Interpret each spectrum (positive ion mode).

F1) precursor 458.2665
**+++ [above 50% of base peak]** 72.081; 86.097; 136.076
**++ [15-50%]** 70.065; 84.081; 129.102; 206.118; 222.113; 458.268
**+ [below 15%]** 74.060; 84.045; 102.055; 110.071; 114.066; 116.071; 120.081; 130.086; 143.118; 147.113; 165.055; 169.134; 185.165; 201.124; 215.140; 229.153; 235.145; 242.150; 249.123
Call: Ion formula probably C21H37N4O7+. What was isolated is the M+1 isotope of that ion. (p = 0.79). Retention 155 s.

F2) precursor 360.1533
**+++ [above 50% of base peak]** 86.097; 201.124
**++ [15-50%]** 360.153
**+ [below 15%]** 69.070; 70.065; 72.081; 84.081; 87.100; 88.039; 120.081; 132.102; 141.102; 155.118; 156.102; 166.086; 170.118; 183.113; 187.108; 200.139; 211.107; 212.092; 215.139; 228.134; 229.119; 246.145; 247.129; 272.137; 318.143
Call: Fragments with one fitting formula: 156.102 C8H14NO2+, 86.097 C5H12N+, 70.065 C4H8N+. No formula scored well. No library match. Retention 161 s.

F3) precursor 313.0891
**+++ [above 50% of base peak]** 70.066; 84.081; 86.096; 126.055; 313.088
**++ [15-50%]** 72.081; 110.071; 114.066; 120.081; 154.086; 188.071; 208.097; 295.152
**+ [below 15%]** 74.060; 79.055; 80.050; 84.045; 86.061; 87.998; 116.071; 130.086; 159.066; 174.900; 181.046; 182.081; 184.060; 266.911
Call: Precursor loses C5H8O4 to 181.046. Fragments with one fitting formula: 120.081 C8H10N+, 116.071 C5H10NO2+, 86.096 C5H12N+, 86.061 C4H8NO+, 84.081 C5H10N+, 84.045 C4H6NO+, 80.050 C5H6N+, 79.055 C6H7+, 74.060 C3H8NO+, 72.081 C4H10N+, 70.066 C4H8N+. No formula scored well. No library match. Retention 168 s.

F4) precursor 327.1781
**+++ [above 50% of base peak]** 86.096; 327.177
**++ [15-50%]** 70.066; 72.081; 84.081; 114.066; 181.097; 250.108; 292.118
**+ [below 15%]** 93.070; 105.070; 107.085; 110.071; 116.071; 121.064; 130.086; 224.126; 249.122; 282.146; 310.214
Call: Fragments with one fitting formula: 116.071 C5H10NO2+, 110.071 C5H8N3+, 107.085 C8H11+, 105.070 C8H9+, 93.070 C7H9+, 86.096 C5H12N+, 84.081 C5H10N+, 72.081 C4H10N+, 70.066 C4H8N+. No formula scored well. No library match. Retention 174 s.

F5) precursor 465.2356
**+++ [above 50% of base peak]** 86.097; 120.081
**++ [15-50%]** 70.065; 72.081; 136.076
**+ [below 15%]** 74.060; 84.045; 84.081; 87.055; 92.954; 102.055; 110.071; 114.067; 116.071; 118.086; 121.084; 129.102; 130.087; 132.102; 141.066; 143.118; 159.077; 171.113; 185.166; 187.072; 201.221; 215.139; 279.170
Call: Likely formula C22H32N4O7 ([M+H]+, ion C22H33N4O7+). Likely class: Polypeptides. This scan alone may not settle the call. (p = 0.88). Retention 178 s.
Peak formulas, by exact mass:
70.065 C4H8N+
72.081 C4H10N+
84.045 C4H6NO+
84.081 C5H10N+
86.097 C5H12N+
110.071 C5H8N3+
116.071 C5H10NO2+
118.086 C5H12NO2+
120.081 C8H10N+
129.102 C6H13N2O+
132.102 C6H14NO2+
136.076 C8H10NO+
143.118 C7H15N2O+
159.077 C6H11N2O3+
187.072 C7H11N2O4+
279.170 C15H23N2O3+
Structure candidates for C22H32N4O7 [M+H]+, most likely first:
CC(C)CC(NC(=O)CN)C(=O)NC(Cc1ccccc1)C(=O)NC(CCC(=O)O)C(=O)O (in silico) (0.13)
CCC(C)C(NC(=O)CN)C(=O)NC(Cc1ccccc1)C(=O)NC(CCC(=O)O)C(=O)O (in silico) (0.03)
not listed (0.84)

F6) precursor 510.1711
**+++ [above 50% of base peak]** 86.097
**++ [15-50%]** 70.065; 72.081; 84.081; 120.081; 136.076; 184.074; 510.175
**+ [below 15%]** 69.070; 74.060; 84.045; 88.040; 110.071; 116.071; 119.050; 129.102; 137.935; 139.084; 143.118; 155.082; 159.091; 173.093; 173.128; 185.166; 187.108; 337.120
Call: Fragments with one fitting formula: 136.076 C8H10NO+, 120.081 C8H10N+, 86.097 C5H12N+, 84.081 C5H10N+, 84.045 C4H6NO+, 72.081 C4H10N+, 70.065 C4H8N+, 69.070 C5H9+. Ranked ion formulas (unconfirmed): C22H28N3O11+ (96% of fragment height). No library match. Retention 187 s.

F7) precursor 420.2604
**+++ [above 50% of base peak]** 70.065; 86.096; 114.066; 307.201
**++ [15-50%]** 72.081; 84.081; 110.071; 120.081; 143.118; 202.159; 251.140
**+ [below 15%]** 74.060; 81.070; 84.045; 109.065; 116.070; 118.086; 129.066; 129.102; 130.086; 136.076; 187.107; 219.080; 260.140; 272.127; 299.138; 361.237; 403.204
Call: Ion formula probably C21H34N5O4+. (p = 0.55). Retention 188 s.
Peak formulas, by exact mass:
70.065 C4H8N+
72.081 C4H10N+
74.060 C3H8NO+
81.070 C6H9+
84.045 C4H6NO+
84.081 C5H10N+
86.096 C5H12N+
109.065 C7H9O+
110.071 C5H8N3+
114.066 C4H8N3O+
118.086 C5H12NO2+
120.081 C8H10N+
129.066 C5H9N2O2+
129.102 C6H13N2O+
130.086 C6H12NO2+
136.076 C8H10NO+
143.118 C7H15N2O+
187.107 C8H15N2O3+
202.159 C14H20N+
219.080 C16H11O+
251.140 C13H19N2O3+
260.140 C14H18N3O2+
307.201 C17H27N2O3+

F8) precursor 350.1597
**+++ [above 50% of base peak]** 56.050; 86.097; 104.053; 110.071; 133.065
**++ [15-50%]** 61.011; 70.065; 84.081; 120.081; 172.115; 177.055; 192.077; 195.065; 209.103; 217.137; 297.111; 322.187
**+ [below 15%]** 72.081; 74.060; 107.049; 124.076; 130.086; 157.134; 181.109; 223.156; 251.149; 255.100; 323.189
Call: Ion formula C18H24NO6+; adduct and structure open. This scan alone may not settle the call. (p = 0.98). Retention 189 s.
Peak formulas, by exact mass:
107.049 C7H7O+
133.065 C9H9O+
177.055 C10H9O3+
192.077 C11H12O3+•
195.065 C10H11O4+
209.103 C8H17O6+
255.100 C16H15O3+
297.111 C18H17O4+

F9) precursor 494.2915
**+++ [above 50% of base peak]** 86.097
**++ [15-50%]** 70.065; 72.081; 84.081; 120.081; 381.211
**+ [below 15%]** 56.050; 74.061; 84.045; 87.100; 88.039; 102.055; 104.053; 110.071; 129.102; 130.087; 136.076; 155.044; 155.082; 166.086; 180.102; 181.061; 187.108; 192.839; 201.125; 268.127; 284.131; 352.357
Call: Ion formula probably C22H41N5NaO6+. This ion alone may not settle the call. (p = 0.68). Retention 196 s.
Peak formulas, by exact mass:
56.050 C3H6N+
70.065 C4H8N+
72.081 C4H10N+
84.045 C4H6NO+
84.081 C5H10N+
86.097 C5H12N+
88.039 C3H6NO2+
102.055 C4H8NO2+
110.071 C5H8N3+
120.081 C8H10N+
129.102 C6H13N2O+
130.087 C6H12NO2+
155.044 C4H8N2NaO3+
166.086 C9H12NO2+
180.102 C10H14NO2+
381.211 C16H30N4NaO5+

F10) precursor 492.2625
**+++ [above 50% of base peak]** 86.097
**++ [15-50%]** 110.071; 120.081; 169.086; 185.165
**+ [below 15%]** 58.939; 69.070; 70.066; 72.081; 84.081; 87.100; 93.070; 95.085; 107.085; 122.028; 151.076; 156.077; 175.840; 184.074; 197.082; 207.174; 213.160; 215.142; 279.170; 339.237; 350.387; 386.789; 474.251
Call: Ion formula probably C23H42NO8S+. This ion alone may not settle the call. (p = 0.51). Retention 213 s.
Peak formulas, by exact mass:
69.070 C5H9+
70.066 C4H8N+
72.081 C4H10N+
84.081 C5H10N+
86.097 C5H12N+
93.070 C7H9+
95.085 C7H11+
107.085 C8H11+
120.081 C8H10N+
122.028 C3H8NO2S+
151.076 C9H11O2+
169.086 C9H13O3+
184.074 C9H12O4+•
197.082 C10H13O4+
207.174 C14H23O+
215.142 C15H19O+
474.251 C23H40NO7S+

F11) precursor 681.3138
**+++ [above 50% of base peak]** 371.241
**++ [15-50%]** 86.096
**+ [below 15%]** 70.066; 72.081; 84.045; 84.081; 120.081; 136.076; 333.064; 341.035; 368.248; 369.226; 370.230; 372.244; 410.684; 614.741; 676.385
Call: Fragments with one fitting formula: 86.096 C5H12N+, 72.081 C4H10N+, 70.066 C4H8N+. No formula scored well. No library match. Retention 218 s.

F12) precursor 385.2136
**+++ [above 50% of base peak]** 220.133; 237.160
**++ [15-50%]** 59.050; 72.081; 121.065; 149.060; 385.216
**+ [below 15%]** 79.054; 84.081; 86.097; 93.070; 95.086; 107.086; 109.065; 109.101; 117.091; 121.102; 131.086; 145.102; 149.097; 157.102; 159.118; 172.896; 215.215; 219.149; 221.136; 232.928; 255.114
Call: Fragments with one fitting formula: 159.118 C12H15+, 131.086 C10H11+, 93.070 C7H9+, 86.097 C5H12N+, 84.081 C5H10N+, 72.081 C4H10N+, 59.050 C3H7O+. Ranked ion formulas (unconfirmed): C22H29N2O4+ (97% of fragment height). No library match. Retention 232 s.

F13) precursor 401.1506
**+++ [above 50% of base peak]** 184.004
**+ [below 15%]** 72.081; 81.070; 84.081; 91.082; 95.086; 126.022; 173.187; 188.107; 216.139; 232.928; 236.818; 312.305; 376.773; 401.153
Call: Fragments with one fitting formula: 81.070 C6H9+, 72.081 C4H10N+. No formula scored well. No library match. Retention 248 s.

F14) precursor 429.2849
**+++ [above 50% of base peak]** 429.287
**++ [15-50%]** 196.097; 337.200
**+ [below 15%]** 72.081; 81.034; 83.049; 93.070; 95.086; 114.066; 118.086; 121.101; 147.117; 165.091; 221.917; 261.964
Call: Fragments with one fitting formula: 147.117 C11H15+, 121.101 C9H13+, 118.086 C5H12NO2+, 95.086 C7H11+, 93.070 C7H9+, 81.034 C5H5O+, 72.081 C4H10N+. No formula scored well. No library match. Retention 254 s.

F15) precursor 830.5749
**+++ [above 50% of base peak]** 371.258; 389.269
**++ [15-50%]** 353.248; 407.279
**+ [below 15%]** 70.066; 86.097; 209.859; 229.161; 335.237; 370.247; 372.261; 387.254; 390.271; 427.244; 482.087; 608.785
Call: Likely formula C24H38O5 ([2M+NH4]+, ion C48H80NO10+). This ion alone may not settle the call. (p = 0.85). Retention 260 s.
Peak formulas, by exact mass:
70.066 C4H8N+
86.097 C5H12N+
335.237 C24H31O+
353.248 C24H33O2+
371.258 C24H35O3+
387.254 C24H35O4+
389.269 C24H37O4+
407.279 C24H39O5+
427.244 C33H31+

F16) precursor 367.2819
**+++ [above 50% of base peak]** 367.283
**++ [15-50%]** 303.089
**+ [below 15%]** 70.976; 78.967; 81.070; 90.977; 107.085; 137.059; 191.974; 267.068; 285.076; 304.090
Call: Fragments with one fitting formula: 107.085 C8H11+, 81.070 C6H9+. No formula scored well. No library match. Retention 263 s.

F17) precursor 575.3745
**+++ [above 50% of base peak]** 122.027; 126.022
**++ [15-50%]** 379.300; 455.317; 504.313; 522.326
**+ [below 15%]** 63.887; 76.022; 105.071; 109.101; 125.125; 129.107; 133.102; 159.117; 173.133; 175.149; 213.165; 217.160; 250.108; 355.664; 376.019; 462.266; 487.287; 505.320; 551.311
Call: Ion formula probably C29H55N2O7S+. (p = 0.54). Retention 265 s.
Peak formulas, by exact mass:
76.022 C2H6NS+
105.071 C8H9+
109.101 C8H13+
122.027 C3H8NO2S+
126.022 C2H8NO3S+
133.102 C10H13+
159.117 C12H15+
173.133 C13H17+
175.149 C13H19+
213.165 C16H21+
250.108 C13H16NO4+
462.266 C26H40NO4S+
487.287 C24H43N2O6S+
504.313 C29H46NO4S+
505.320 C26H49O7S+
522.326 C29H48NO5S+
Structure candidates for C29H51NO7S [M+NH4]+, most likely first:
CC(CCCC(C)C1CCC2C3C(O)CC4CC(O)CCC4(C)C3CC(O)C12C)C(=O)NCCS(=O)(=O)O (0.32)
not listed (0.68)

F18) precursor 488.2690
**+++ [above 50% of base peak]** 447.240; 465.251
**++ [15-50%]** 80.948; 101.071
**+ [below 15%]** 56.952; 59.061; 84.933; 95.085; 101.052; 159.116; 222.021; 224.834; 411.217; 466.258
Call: Fragments with one fitting formula: 101.071 C4H9N2O+, 95.085 C7H11+, 59.061 C2H7N2+. No formula scored well. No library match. Retention 302 s.

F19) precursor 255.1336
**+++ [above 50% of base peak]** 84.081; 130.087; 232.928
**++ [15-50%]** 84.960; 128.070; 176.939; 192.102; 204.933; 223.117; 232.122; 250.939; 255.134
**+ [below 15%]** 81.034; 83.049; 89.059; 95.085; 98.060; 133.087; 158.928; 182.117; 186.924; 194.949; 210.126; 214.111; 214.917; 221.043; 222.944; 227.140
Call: Ion formula C12H19N2O4+; adduct and structure open. Retention 327 s.

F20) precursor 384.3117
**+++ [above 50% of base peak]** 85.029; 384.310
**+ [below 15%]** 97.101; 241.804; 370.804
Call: Ion formula probably C22H42NO4+. Likely class: Fatty Acyls. (p = 0.81). Retention 353 s.
Peak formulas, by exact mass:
85.029 C4H5O2+
97.101 C7H13+
384.310 precursor

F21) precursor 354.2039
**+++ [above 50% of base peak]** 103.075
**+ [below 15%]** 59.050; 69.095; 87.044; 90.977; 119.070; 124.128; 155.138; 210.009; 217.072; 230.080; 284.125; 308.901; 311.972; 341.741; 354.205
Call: Likely formula C20H29NO3 ([M+Na]+, ion C20H29NNaO3+). This ion alone may not settle the call. (p = 0.77). Retention 353 s.
Peak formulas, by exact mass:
59.050 C3H7O+
87.044 C4H7O2+
103.075 C5H11O2+
119.070 C5H11O3+
230.080 C11H13NNaO3+
284.125 C15H19NNaO3+
354.205 precursor
